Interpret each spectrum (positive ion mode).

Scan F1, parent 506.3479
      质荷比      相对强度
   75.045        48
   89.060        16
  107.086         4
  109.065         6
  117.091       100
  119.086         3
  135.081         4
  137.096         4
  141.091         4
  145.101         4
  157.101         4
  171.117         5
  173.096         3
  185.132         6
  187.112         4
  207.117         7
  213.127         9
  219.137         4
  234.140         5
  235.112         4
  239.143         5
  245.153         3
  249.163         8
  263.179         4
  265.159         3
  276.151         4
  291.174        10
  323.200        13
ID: By mass alone: 117.091 C6H13O2+, 109.065 C7H9O+, 89.060 C4H9O2+. Often a marker: 89.060 (polyethylene glycol unit); isomers are possible. Observed at 10.5 min.

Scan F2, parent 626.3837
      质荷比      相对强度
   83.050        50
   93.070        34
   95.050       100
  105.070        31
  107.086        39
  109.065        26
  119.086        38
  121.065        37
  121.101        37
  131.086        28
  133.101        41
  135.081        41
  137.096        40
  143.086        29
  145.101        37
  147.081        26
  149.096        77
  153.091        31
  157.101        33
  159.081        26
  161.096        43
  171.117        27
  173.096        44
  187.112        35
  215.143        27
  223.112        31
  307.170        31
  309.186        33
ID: By mass alone: 137.096 C9H13O+, 121.065 C8H9O+, 119.086 C9H11+, 107.086 C8H11+, 95.050 C6H7O+. Observed at 10.3 min.

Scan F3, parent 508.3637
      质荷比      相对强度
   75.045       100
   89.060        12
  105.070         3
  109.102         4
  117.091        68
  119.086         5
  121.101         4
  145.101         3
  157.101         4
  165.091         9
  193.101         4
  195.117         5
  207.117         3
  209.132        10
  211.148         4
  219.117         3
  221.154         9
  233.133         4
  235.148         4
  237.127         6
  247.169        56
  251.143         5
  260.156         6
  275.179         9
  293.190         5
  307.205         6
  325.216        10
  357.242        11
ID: By mass alone: 119.086 C9H11+, 117.091 C6H13O2+, 89.060 C4H9O2+. Observed at 10.4 min.

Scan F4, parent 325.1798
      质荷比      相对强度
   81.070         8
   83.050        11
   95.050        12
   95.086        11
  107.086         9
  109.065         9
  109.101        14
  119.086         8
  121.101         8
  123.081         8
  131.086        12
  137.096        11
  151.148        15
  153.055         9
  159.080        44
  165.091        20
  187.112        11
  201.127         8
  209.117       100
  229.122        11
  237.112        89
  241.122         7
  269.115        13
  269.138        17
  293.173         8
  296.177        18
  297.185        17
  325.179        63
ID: Losses from the precursor: CO to 297.185. Assigned ions: 209.117 C12H17O3+, 165.091 C10H13O2+, 159.080 C11H11O+. Tentative composition C21H25O3+. Estimated probability 0.82. Observed at 10.1 min.

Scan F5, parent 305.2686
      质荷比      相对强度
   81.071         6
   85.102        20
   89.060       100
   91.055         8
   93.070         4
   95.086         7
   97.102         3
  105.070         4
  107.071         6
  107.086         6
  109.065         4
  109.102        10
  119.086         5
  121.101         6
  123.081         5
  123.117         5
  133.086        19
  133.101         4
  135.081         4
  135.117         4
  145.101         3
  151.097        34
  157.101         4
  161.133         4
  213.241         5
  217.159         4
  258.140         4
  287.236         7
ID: Peaks explained: 151.097 C6H15O4+, 85.102 C6H13+. Tentatively 2-[2-(2-undecoxyethoxy)ethoxy]ethanol, CCCCCCCCCCCOCCOCCOCCO or a related isomer (C17H36O4, [M+H]+). Class: Organooxygen compounds. Estimated probability 0.67. Observed at 10.7 min.
Structure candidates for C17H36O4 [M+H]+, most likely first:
  2-[2-(2-undecoxyethoxy)ethoxy]ethanol, CCCCCCCCCCCOCCOCCOCCO (67%)
  2-[2-[2-(8-methyldecoxy)ethoxy]ethoxy]ethanol, CCC(C)CCCCCCCOCCOCCOCCO (3%)
  other (30%)

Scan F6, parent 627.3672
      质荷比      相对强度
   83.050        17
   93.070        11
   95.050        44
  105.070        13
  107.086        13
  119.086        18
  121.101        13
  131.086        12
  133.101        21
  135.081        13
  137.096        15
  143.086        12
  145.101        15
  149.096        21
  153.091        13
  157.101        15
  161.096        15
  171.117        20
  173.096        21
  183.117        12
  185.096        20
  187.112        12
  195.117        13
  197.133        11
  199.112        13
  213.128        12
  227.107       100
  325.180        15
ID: By mass alone: 171.117 C13H15+, 157.101 C12H13+, 137.096 C9H13O+, 119.086 C9H11+, 95.050 C6H7O+. Formula candidates: C40H51O6+ (score 0.21, explains 95%). Observed at 10.2 min.

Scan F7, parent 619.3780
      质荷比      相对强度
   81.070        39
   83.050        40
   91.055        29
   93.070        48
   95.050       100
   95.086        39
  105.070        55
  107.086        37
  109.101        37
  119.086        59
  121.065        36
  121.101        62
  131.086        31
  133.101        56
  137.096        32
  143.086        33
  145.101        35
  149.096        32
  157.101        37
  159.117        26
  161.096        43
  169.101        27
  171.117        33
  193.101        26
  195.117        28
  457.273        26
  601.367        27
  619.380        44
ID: Losses from the precursor: H2O to 601.367. Formula candidates: C42H51O4+ (score 0.81, explains 95%). If right, neutral C42H50O4, [M+H]+. Under C42H51O4+: assigned ions: 161.096 C11H13O+, 119.086 C9H11+, 105.070 C8H9+, 95.050 C6H7O+, 93.070 C7H9+, 83.050 C5H7O+. Observed at 10.6 min.

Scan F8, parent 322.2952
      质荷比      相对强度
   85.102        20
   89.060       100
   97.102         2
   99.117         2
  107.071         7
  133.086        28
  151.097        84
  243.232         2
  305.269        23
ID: Losses from the precursor: NH3 to 305.269. Assigned ions: 305.269 C17H37O4+, 151.097 C6H15O4+, 85.102 C6H13+. Tentatively 2-[2-(2-undecoxyethoxy)ethoxy]ethanol, CCCCCCCCCCCOCCOCCOCCO or a related isomer (C17H36O4, [M+NH4]+). Class: Organooxygen compounds. Estimated probability 0.69. Observed at 10.7 min.
Structure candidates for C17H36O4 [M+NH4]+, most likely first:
  2-[2-(2-undecoxyethoxy)ethoxy]ethanol, CCCCCCCCCCCOCCOCCOCCO (69%)
  2-[2-[2-(9-methyldecoxy)ethoxy]ethoxy]ethanol, CC(C)CCCCCCCCOCCOCCOCCO (7%)
  other (24%)

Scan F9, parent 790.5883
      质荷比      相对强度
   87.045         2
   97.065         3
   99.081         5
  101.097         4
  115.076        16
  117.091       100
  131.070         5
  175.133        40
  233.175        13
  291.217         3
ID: Main product ions: 233.175 C12H25O4+, 175.133 C9H19O3+, 131.070 C6H11O3+, 117.091 C6H13O2+, 115.076 C6H11O2+, 99.081 C6H11O+. Likely CC(O)COC(C)COC(C)COC(C)COC(C)COC(C)COC(C)COC(C)COC(C)COC(C)COC(C)COC(C)COC(C)CO (C39H80O14, [M+NH4]+). Class: Organooxygen compounds. Estimated probability 0.76. Observed at 10.1 min.
Structure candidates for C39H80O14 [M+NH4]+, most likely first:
  CC(O)COC(C)COC(C)COC(C)COC(C)COC(C)COC(C)COC(C)COC(C)COC(C)COC(C)COC(C)COC(C)CO (76%)
  other (24%)

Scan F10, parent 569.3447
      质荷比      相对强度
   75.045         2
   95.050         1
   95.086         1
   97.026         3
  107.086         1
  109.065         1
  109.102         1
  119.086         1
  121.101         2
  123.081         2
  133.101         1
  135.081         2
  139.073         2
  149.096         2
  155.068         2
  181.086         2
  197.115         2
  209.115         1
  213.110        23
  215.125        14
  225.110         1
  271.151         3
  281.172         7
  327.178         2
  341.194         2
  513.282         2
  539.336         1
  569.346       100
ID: Fragments: 281.172 C14H26NaO4+, 215.125 C9H20NaO4+, 213.110 C9H18NaO4+, 97.026 C3H6NaO2+. Likely formula C32H50O7 ([M+Na]+, ion C32H50NaO7+). Estimated probability 0.82. Observed at 10.5 min.

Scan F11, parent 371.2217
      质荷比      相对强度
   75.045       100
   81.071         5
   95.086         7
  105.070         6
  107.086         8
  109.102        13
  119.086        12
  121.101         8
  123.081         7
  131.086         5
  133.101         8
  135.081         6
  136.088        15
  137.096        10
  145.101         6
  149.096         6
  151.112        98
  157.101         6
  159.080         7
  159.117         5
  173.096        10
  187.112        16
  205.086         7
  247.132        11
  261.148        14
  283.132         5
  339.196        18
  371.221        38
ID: Losses from the precursor: CH4O to 339.196. Fragment formulas: 151.112 C10H15O+, 75.045 C3H7O2+. Likely formula C23H30O4 ([M+H]+, ion C23H31O4+). Estimated probability 0.71. Observed at 10.3 min.

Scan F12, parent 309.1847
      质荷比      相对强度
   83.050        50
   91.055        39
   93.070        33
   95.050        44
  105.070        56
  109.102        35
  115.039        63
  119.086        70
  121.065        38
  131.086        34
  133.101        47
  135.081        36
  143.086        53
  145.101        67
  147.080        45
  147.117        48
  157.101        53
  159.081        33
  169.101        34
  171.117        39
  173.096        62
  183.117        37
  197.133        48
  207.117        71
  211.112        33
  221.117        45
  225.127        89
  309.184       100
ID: Main product ions: 225.127 C16H17O+, 207.117 C16H15+, 173.096 C12H13O+, 143.086 C11H11+, 119.086 C9H11+, 105.070 C8H9+. Tentative composition C21H25O2+. Estimated probability 0.84. Observed at 10.3 min.

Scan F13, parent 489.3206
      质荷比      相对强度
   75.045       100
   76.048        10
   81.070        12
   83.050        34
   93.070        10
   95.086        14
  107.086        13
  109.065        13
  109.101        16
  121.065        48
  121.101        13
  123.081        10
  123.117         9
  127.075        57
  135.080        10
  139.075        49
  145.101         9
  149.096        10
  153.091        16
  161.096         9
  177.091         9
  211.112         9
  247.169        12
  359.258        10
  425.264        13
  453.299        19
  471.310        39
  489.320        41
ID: Losses from the precursor: H2O to 471.310, 2 H2O to 453.299. By mass alone: 127.075 C7H11O2+, 121.065 C8H9O+, 109.101 C8H13+, 95.086 C7H11+, 83.050 C5H7O+. Observed at 10.8 min.

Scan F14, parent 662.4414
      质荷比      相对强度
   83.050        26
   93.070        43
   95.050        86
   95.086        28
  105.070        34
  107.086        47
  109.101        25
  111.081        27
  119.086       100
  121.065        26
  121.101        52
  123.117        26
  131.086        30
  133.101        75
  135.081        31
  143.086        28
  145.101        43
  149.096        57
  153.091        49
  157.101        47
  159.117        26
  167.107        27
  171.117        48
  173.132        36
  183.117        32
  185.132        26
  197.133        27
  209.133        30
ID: Formula candidates: C41H60NO6+ (score 0.68, explains 100%). Under C41H60NO6+: fragment formulas: 153.091 C9H13O2+, 119.086 C9H11+, 95.050 C6H7O+. Observed at 10.7 min.

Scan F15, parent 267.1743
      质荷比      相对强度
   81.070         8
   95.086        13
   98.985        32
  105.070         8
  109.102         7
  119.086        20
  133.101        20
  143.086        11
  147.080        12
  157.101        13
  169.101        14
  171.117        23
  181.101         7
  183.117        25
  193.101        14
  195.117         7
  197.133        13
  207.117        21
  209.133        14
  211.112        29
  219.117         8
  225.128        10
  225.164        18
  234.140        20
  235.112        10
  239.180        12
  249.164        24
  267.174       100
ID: Losses from the precursor: H2O to 249.164, CO to 239.180, C2H2O to 225.164, C4H8 to 211.112. Fragments: 249.164 C19H21+, 211.112 C15H15O+, 183.117 C14H15+, 171.117 C13H15+. Tentative composition C19H23O+. Estimated probability 0.80. Observed at 10.8 min.

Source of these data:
Organism listed for the study: Bacillariophyta
MS platform: Q Exactive
Preparation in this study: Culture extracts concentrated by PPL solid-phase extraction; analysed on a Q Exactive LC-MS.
Extract: PPL solid-phase extraction
Data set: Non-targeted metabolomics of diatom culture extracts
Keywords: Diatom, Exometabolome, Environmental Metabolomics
